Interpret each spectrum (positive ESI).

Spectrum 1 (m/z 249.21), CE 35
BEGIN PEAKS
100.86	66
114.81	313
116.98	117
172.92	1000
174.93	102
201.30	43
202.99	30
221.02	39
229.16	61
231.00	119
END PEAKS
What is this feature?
Best ion formula, uncertain: C13H29O4+. This spectrum alone may not be enough to confirm it. RT = 31.2 min

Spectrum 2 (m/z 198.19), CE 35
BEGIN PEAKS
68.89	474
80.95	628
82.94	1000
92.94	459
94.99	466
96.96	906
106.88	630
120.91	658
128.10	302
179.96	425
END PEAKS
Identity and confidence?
Best ion formula, uncertain: C12H24NO+. This spectrum alone may not be enough to confirm it. RT = 28.5 min

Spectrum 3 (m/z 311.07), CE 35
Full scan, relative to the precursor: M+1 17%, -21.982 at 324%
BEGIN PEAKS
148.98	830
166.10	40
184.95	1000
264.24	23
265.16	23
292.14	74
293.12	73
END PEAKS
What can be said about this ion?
Best ion formula, uncertain: C12H16NaO8+. This spectrum alone may not be enough to confirm it. RT = 28.9 min

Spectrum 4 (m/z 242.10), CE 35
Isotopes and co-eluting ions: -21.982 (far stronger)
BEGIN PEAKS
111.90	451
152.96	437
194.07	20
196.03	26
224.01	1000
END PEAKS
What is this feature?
Best ion formula, uncertain: C9H17NNaO5+. This spectrum alone may not be enough to confirm it. RT = 30.5 min

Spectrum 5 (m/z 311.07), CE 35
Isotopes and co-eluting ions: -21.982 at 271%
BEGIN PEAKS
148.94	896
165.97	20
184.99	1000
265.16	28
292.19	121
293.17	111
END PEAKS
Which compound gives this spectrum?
Best ion formula, uncertain: C12H16NaO8+. This spectrum alone may not be enough to confirm it. RT = 28.8 min

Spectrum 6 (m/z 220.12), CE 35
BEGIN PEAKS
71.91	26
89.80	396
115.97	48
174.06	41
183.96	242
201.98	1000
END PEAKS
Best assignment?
Best ion formula, uncertain: C9H18NO5+. This spectrum alone may not be enough to confirm it. RT = 30.2 min

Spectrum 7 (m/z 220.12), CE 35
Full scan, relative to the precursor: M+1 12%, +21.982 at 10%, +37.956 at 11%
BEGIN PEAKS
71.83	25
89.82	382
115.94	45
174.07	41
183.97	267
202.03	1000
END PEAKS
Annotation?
Best ion formula, uncertain: C9H18NO5+. This spectrum alone may not be enough to confirm it. RT = 30.2 min

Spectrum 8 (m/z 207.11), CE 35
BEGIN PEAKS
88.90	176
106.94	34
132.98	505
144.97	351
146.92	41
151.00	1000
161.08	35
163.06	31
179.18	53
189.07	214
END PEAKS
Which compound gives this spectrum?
Best ion formula, uncertain: C11H15N2O2+. This spectrum alone may not be enough to confirm it. RT = 29.2 min

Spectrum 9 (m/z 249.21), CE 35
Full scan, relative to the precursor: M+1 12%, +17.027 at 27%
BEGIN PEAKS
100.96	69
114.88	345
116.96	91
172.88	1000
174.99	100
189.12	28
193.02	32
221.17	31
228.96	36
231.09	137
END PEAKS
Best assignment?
Best ion formula, uncertain: C13H29O4+. This spectrum alone may not be enough to confirm it. RT = 31.1 min

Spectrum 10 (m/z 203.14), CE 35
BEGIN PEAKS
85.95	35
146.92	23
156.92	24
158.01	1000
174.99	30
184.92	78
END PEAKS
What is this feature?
Best ion formula, uncertain: C9H19N2O3+. This spectrum alone may not be enough to confirm it. RT = 31.5 min

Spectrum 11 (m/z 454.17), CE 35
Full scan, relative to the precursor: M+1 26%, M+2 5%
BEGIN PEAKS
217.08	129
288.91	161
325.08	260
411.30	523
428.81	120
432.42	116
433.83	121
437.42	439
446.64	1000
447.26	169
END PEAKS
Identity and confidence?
Best ion formula, uncertain: C21H28NO10+. This spectrum alone may not be enough to confirm it. RT = 29.0 min

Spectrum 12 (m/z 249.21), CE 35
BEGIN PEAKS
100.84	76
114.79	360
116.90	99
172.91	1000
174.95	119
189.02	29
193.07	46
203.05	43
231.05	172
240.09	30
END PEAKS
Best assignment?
Best ion formula, uncertain: C13H29O4+. This spectrum alone may not be enough to confirm it. RT = 29.8 min

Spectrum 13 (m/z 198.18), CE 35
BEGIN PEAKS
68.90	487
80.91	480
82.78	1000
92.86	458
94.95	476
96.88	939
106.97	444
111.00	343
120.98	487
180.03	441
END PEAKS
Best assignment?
Best ion formula, uncertain: C12H24NO+. This spectrum alone may not be enough to confirm it. RT = 31.6 min

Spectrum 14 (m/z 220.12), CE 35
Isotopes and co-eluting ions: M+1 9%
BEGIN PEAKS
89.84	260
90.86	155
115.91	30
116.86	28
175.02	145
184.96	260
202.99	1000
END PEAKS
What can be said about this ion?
Best ion formula, uncertain: C9H18NO5+. This spectrum alone may not be enough to confirm it. RT = 30.5 min

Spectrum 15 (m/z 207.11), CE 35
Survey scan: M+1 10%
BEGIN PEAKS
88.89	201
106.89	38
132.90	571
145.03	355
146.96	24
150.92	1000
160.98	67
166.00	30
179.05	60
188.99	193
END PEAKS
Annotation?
Best ion formula, uncertain: C11H15N2O2+. This spectrum alone may not be enough to confirm it. RT = 29.6 min

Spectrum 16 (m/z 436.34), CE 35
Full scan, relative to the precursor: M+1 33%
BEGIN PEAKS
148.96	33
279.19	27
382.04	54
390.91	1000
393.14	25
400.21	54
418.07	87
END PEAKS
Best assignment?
Best ion formula, uncertain: C26H46NO4+. This spectrum alone may not be enough to confirm it. RT = 30.1 min

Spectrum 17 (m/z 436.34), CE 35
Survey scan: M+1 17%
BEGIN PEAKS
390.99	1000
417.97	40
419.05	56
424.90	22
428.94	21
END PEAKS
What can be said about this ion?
Best ion formula, uncertain: C26H46NO4+. This spectrum alone may not be enough to confirm it. RT = 30.7 min

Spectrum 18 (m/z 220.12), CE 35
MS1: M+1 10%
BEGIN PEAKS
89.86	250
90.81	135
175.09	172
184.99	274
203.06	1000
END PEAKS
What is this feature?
Best ion formula, uncertain: C9H18NO5+. This spectrum alone may not be enough to confirm it. RT = 30.4 min

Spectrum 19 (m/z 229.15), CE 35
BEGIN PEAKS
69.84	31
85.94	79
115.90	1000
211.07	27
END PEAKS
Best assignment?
Best ion formula, uncertain: C11H21N2O3+. This spectrum alone may not be enough to confirm it. RT = 31.3 min

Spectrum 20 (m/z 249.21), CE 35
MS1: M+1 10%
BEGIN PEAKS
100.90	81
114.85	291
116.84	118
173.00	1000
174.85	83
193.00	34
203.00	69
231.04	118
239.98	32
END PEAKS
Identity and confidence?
Best ion formula, uncertain: C13H29O4+. This spectrum alone may not be enough to confirm it. RT = 30.4 min

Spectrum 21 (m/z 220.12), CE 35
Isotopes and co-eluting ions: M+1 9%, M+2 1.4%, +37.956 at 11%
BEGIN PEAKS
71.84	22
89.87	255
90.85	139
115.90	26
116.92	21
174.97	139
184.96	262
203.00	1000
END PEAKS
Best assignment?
Best ion formula, uncertain: C9H18NO5+. This spectrum alone may not be enough to confirm it. RT = 30.5 min

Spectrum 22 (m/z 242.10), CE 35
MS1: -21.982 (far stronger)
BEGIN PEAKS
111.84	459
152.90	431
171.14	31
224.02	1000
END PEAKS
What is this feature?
Best ion formula, uncertain: C9H17NNaO5+. This spectrum alone may not be enough to confirm it. RT = 30.6 min

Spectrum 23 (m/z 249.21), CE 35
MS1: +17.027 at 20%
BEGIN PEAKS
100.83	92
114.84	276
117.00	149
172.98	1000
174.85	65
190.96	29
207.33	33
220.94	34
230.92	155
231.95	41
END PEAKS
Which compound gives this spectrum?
Best ion formula, uncertain: C13H29O4+. This spectrum alone may not be enough to confirm it. RT = 30.0 min

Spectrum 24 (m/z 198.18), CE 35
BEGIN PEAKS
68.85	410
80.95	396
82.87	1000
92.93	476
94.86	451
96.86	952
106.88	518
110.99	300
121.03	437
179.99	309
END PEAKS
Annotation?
Best ion formula, uncertain: C12H24NO+. This spectrum alone may not be enough to confirm it. RT = 30.7 min

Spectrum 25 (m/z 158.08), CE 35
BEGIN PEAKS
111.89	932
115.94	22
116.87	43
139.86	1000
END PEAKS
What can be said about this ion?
Best ion formula, uncertain: C7H12NO3+. This spectrum alone may not be enough to confirm it. RT = 31.3 min

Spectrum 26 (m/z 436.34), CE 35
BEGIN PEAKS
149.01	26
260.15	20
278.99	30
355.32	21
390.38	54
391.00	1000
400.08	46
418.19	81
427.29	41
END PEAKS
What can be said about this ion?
Best ion formula, uncertain: C26H46NO4+. This spectrum alone may not be enough to confirm it. RT = 28.6 min

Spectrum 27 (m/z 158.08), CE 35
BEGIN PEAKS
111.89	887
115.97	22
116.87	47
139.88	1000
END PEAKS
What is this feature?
Best ion formula, uncertain: C7H12NO3+. This spectrum alone may not be enough to confirm it. RT = 31.8 min

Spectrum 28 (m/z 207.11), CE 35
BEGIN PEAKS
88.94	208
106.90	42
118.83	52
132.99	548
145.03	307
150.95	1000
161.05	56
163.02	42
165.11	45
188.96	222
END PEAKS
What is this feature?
Best ion formula, uncertain: C11H15N2O2+. This spectrum alone may not be enough to confirm it. RT = 29.2 min

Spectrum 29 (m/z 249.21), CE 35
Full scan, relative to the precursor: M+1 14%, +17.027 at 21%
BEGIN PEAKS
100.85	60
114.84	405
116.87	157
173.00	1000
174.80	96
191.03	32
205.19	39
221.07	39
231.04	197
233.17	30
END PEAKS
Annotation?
Best ion formula, uncertain: C13H29O4+. This spectrum alone may not be enough to confirm it. RT = 28.4 min

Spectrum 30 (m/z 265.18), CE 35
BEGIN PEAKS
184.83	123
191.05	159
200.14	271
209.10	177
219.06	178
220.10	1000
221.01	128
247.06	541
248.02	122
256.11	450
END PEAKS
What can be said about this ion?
Best ion formula, uncertain: C11H25N2O5+. This spectrum alone may not be enough to confirm it. RT = 30.2 min

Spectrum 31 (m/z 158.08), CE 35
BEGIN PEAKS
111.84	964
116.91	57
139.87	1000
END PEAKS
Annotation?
Best ion formula, uncertain: C7H12NO3+. This spectrum alone may not be enough to confirm it. RT = 31.2 min

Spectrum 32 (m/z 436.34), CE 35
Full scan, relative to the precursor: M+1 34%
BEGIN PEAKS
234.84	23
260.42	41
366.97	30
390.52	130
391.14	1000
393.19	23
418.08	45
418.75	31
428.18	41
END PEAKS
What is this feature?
Best ion formula, uncertain: C26H46NO4+. This spectrum alone may not be enough to confirm it. RT = 31.7 min

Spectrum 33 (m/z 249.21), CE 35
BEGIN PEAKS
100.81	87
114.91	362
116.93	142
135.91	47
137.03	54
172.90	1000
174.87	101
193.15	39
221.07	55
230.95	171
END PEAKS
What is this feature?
Best ion formula, uncertain: C13H29O4+. This spectrum alone may not be enough to confirm it. RT = 31.6 min

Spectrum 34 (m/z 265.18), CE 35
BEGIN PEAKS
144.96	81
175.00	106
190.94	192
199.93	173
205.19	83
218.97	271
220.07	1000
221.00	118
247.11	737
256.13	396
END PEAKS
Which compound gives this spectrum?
Best ion formula, uncertain: C11H25N2O5+. This spectrum alone may not be enough to confirm it. RT = 30.4 min

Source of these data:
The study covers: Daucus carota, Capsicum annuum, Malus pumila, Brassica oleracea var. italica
Mass spectrometer: LTQ-FT (Thermo Fisher Scientific)
Run details: tissue: root; organism: Daucus carota; isolate: KDRI2022_SE62_KP003
Title: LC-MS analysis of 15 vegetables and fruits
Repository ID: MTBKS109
